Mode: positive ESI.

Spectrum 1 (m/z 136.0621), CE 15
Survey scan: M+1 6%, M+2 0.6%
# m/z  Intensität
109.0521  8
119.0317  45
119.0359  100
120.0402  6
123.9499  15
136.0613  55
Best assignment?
Tentative composition C5H6N5+. It comes off at 142 s.
Annotated peaks: 136.0613 precursor | 119.0359 C5H3N4+ (loss of NH3)

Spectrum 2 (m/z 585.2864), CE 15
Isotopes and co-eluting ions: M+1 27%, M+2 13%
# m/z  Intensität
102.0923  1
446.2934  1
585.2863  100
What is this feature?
Tentative composition C24H50KO13+. This ion alone may not settle the call. It comes off at 143 s.

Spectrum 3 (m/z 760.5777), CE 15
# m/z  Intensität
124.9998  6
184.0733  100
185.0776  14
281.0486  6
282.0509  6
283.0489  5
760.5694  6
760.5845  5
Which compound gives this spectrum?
Likely the lipid PC 34:2 (C42H80NO8P, [M+H]+). What was isolated is the M+2 isotope of that ion. The spectrum may be mixed. It comes off at 160 s.

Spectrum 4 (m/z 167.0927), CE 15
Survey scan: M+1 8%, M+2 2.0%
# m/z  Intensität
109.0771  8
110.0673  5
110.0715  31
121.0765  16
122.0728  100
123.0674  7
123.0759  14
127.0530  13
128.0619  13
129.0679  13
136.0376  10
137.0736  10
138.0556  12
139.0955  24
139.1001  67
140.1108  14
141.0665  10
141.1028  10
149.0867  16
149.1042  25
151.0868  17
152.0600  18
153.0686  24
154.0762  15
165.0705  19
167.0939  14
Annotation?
Tentative composition C7H11N4O+. This spectrum alone may not be enough to confirm it. Much of the strong signal is not assigned to this ion. It comes off at 164 s.

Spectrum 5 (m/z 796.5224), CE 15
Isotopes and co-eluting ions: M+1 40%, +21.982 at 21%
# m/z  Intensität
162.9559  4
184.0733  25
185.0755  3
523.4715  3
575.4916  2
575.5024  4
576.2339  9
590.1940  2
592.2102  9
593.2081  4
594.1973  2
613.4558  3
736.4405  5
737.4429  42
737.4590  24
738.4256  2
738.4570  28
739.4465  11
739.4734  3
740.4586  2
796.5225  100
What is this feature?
Tentative composition C42H80KNO8P+. This ion alone may not settle the call. It comes off at 167 s.

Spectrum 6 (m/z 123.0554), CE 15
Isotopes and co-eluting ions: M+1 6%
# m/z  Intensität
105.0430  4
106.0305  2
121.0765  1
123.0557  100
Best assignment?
Tentative composition C6H7N2O+. A better scan would help confirm this. It comes off at 171 s.

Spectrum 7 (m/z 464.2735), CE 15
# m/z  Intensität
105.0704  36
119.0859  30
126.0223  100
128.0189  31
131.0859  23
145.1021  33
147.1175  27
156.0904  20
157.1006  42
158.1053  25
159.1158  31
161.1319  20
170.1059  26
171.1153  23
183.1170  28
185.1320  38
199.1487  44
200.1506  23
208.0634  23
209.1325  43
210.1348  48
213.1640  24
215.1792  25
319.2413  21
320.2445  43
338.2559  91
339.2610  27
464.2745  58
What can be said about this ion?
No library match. No confident formula. Low-mass fragments fit 161.1319 C12H17+, 157.1006 C12H13+, 147.1175 C11H15+, 145.1021 C11H13+, 131.0859 C10H11+, 119.0859 C9H11+, 105.0704 C8H9+. It comes off at 179 s.

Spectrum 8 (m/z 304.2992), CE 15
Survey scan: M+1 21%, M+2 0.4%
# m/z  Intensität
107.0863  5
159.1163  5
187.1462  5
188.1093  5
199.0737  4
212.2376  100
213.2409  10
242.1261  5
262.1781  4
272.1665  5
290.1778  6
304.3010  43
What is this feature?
Tentatively Benzododecinium, CCCCCCCCCCCC[N+](C)(C)Cc1ccccc1 or a related isomer (C21H38N, [M]+). It comes off at 180 s.
Annotated peaks: 304.3010 precursor | 212.2376 C14H30N+ (loss of C7H8) | 159.1163 C12H15+ | 107.0863 C8H11+
Candidates for C21H38N [M]+, with the chance of each: Benzododecinium, CCCCCCCCCCCC[N+](C)(C)Cc1ccccc1 0.56 | something else 0.44

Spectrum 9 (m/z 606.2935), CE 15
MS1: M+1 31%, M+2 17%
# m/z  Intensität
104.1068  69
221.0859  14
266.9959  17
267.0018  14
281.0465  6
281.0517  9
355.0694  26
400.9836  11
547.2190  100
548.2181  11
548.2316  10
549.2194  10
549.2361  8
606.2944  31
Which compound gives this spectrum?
Tentative composition C30H50KNO7P+. It comes off at 196 s.

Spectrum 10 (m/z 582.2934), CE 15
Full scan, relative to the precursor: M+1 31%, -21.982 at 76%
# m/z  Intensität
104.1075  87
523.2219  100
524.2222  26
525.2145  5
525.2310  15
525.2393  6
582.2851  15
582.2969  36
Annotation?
Tentative composition C28H50KNO7P+. It comes off at 203 s.
Annotated peaks: 582.2969 precursor | 525.2393 C25H43KO7P+ (loss of C3H7N) | 523.2219 C25H41KO7P+ (loss of C3H9N) | 104.1075 C5H14NO+

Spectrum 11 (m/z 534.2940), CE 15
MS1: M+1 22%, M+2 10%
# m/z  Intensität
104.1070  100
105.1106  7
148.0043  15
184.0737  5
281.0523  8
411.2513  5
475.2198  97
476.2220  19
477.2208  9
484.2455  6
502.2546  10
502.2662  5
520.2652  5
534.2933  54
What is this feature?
Tentative composition C24H50KNO7P+. This ion alone may not settle the call. It comes off at 209 s.

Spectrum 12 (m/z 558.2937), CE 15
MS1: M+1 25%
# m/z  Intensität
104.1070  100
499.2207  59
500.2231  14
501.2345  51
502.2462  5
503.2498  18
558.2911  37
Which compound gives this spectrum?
Likely the lipid LPC 18:2 (C26H50NO7P, [M+K]+). This ion alone may not settle the call. It comes off at 210 s.
Annotated peaks: 558.2911 precursor | 499.2207 C23H41KO7P+ (loss of C3H9N) | 104.1070 C5H14NO+

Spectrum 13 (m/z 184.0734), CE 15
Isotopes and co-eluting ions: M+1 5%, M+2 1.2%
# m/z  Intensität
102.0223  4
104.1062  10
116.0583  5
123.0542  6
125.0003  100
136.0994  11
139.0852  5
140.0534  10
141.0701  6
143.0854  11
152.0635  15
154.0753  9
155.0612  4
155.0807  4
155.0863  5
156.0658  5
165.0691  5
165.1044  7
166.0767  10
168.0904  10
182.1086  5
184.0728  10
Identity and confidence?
Tentative composition C5H15NO4P+. May be an in-source fragment. It comes off at 214 s.
Annotated peaks: 184.0728 precursor | 125.0003 C2H6O4P+ (loss of C3H9N) | 104.1062 C5H14NO+ (loss of HPO3)

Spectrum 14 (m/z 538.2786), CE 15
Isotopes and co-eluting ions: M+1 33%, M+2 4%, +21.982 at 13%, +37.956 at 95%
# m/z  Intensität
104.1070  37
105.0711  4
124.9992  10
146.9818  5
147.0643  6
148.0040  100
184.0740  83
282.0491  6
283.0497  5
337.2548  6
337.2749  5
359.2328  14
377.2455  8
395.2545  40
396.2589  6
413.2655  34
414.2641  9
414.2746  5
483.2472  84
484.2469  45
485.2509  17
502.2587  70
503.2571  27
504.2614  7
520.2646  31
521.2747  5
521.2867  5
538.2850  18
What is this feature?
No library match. No confident formula. Mass differences fit 2 H2O to 502.2587, 3 H2O to 484.2469. Low-mass fragments fit 104.1070 C5H14NO+. It comes off at 215 s.

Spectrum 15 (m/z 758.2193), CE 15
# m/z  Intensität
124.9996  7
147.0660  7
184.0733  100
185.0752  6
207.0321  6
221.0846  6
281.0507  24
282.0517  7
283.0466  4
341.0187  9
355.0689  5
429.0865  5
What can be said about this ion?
Reads as siloxane background ion. The spectrum may be mixed. It comes off at 220 s.

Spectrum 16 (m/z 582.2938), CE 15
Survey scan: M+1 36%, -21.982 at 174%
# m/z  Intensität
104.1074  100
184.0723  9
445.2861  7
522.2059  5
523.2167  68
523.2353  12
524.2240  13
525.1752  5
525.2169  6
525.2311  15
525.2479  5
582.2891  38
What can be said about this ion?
Tentative composition C28H50KNO7P+. This ion alone may not settle the call. It comes off at 224 s.

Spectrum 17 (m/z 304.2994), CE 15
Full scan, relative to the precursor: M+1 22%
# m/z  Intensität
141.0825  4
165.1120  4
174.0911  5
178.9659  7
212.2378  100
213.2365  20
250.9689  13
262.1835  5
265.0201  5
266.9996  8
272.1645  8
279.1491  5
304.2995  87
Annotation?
Tentatively Benzododecinium, CCCCCCCCCCCC[N+](C)(C)Cc1ccccc1 or a related isomer (C21H38N, [M]+). It comes off at 228 s.
Annotated peaks: 304.2995 precursor | 212.2378 C14H30N+ (loss of C7H8)
Candidates for C21H38N [M]+, with the chance of each: Benzododecinium, CCCCCCCCCCCC[N+](C)(C)Cc1ccccc1 0.36 | something else 0.64

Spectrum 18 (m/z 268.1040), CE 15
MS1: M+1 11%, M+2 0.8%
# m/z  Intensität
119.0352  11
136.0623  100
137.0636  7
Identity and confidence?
[M+H]+ of C10H13N5O4; best candidate, uncertain: Adenosine, Nc1ncnc2c1ncn2C1OC(CO)C(O)C1O. It comes off at 236 s.
Annotated peaks: 136.0623 C5H6N5+ | 119.0352 C5H3N4+
Candidates for C10H13N5O4 [M+H]+, with the chance of each: Adenosine, Nc1ncnc2c1ncn2C1OC(CO)C(O)C1O 0.65 | something else 0.35

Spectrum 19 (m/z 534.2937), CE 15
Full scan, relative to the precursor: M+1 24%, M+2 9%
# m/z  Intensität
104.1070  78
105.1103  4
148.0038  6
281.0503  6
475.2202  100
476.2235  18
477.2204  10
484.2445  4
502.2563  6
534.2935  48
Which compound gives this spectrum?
Likely the lipid LPC 16:0 (C24H50NO7P, [M+K]+). It comes off at 242 s.
Annotated peaks: 534.2935 precursor | 475.2202 C21H41KO7P+ (loss of C3H9N) | 104.1070 C5H14NO+

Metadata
Acquired on: Waters SYNAPT G2-S
